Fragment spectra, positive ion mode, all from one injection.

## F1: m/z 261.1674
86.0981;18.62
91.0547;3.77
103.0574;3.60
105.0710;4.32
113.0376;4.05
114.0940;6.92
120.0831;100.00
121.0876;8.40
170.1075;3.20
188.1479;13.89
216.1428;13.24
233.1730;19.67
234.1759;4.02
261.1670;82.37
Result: Neutral losses: CO to 233.1730, CH3NO to 216.1428. It comes off at 2.8 min.

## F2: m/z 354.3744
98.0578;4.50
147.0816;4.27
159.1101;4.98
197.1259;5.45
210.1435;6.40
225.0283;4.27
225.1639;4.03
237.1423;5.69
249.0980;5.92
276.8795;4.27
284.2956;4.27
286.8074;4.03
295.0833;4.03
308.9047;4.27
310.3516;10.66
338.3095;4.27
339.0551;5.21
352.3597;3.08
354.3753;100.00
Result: The ion is C23H48NO+. A better scan would help confirm this. It comes off at 8.2 min.

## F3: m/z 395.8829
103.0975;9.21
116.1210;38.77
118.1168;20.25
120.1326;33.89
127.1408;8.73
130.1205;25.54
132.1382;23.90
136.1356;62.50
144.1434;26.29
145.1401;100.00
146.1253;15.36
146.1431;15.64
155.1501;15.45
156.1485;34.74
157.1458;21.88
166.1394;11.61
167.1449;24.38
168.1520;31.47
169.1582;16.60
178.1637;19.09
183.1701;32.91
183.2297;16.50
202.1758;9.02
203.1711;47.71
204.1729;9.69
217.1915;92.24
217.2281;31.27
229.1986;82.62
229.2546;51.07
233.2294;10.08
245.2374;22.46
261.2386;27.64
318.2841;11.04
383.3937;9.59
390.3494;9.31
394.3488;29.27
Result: Fragments with one fitting formula: 132.1382 C7H18NO+, 103.0975 C3H11N4+. It comes off at 2.7 min.

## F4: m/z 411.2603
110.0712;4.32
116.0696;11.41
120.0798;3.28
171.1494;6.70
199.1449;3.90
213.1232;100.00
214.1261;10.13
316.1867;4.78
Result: Fragments: 213.1232 C10H17N2O3+, 116.0696 C5H10NO2+. [M+H]+ of C20H34N4O5; probably CC(C)C(N)C(=O)NC(C(=O)N1CCCC1C(=O)N1CCCC1C(=O)O)C(C)C or a near isomer. Likely class: Polypeptides. Estimated probability 0.77. It comes off at 1.2 min.
Chance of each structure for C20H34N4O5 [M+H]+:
0.77 CC(C)C(N)C(=O)NC(C(=O)N1CCCC1C(=O)N1CCCC1C(=O)O)C(C)C
0.23 other

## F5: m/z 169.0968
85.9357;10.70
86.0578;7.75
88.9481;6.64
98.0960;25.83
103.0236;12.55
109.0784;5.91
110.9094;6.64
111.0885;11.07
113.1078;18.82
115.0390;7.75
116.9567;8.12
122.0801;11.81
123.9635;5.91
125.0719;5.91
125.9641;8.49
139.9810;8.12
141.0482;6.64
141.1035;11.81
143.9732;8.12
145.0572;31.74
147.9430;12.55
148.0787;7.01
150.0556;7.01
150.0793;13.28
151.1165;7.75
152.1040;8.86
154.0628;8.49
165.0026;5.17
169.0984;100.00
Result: Fragments with one fitting formula: 125.0719 C6H9N2O+, 113.1078 C6H13N2+, 98.0960 C6H12N+. It comes off at 12.7 min.

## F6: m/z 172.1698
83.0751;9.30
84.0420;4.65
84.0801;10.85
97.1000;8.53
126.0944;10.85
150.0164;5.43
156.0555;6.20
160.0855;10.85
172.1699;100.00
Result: Fragments: 97.1000 C7H13+, 84.0801 C5H10N+. Likely formula C10H21NO ([M+H]+, ion C10H22NO+). It comes off at 4.5 min.

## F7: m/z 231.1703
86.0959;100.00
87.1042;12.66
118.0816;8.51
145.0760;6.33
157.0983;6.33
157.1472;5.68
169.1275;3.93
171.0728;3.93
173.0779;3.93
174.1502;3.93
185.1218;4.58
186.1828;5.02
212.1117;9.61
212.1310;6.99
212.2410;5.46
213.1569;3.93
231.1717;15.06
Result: Likely formula C11H22N2O3 ([M+H]+, ion C11H23N2O3+). Likely class: Carboxylic acids and derivatives. Estimated probability 0.83. It comes off at 9.5 min.

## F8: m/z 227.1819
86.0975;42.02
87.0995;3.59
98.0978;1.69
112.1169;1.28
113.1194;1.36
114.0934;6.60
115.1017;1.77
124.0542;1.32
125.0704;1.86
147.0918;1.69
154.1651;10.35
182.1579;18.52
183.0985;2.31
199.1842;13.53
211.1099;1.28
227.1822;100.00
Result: Neutral losses: CO to 199.1842, CH3NO to 182.1579. It comes off at 2.8 min.

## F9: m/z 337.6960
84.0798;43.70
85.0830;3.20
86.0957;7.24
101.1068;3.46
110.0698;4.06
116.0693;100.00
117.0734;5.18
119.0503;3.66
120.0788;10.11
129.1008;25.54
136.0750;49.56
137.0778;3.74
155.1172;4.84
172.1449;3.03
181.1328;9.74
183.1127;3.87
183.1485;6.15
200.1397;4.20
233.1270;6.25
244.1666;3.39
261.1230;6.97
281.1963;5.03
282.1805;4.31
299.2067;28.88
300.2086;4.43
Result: Fragments with one fitting formula: 116.0693 C5H10NO2+, 86.0957 C5H12N+, 84.0798 C5H10N+. Commonly read as 84.0798 (lysine or pipecolate immonium), though other structures fit. It comes off at 2.2 min.

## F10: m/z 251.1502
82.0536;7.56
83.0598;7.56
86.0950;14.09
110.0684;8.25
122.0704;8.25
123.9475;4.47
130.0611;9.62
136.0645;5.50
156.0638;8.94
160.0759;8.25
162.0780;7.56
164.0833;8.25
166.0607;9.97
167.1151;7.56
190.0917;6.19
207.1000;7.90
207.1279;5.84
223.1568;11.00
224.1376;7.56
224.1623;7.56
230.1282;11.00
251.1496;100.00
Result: Tentative composition C12H19N4O2+. Likely class: Carboxylic acids and derivatives. A better scan would help confirm this. Estimated probability 0.71. It comes off at 8.4 min.

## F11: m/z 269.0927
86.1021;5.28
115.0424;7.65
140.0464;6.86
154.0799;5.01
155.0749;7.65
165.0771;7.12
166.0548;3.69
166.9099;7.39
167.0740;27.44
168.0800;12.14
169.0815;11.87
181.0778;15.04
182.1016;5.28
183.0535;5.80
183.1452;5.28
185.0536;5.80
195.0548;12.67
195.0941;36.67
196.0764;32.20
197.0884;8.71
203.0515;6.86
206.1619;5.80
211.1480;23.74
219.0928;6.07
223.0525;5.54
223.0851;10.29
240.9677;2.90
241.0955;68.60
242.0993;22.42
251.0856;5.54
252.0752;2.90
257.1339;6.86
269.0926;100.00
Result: Main product ions: 241.0955 C14H13N2O2+, 223.0851 C14H11N2O+, 196.0764 C13H10NO+, 195.0548 C12H7N2O+. Tentative composition C15H13N2O3+. It comes off at 3.4 min.

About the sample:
Organism: Escherichia coli
Mass spectrometer: maXis 4G
Preparation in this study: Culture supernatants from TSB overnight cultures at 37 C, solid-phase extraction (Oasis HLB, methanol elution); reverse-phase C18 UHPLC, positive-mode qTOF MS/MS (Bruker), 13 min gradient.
Material: culture supernatant
Medium: tryptic soy broth
Extract: solid-phase extraction, methanol eluate
Dataset: AMG Bloom Attack
Tags: bacteria, cultures, bloom
